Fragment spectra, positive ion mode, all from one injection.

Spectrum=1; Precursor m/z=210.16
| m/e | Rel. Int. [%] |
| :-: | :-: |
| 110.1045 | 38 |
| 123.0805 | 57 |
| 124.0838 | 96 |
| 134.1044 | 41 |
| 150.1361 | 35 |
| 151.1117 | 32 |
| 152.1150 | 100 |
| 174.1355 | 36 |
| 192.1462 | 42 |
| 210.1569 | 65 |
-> By mass alone: 151.1117 C10H15O+, 123.0805 C8H11O+. tR 153 s.

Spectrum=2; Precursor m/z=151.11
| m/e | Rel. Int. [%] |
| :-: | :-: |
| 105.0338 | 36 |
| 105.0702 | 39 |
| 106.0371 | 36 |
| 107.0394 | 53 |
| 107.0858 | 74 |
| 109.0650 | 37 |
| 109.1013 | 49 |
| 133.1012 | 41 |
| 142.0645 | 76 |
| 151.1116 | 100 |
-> By mass alone: 133.1012 C10H13+, 109.1013 C8H13+, 109.0650 C7H9O+, 107.0858 C8H11+, 105.0702 C8H9+. tR 153 s.

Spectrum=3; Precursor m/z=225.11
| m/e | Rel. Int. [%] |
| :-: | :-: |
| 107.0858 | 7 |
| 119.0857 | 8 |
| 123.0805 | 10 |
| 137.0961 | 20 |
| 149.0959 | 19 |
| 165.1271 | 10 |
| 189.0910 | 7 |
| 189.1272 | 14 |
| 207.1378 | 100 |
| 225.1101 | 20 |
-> By mass alone: 165.1271 C11H17O+, 149.0959 C10H13O+. tR 152 s.

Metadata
The study covers: Homo sapiens, Felis catus
Instrument: qExactive
Method: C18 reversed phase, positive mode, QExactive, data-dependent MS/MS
Extract: 70% methanol swab extract
Project: Fermentation Festival Samples GNPS
Tags: Fermentation
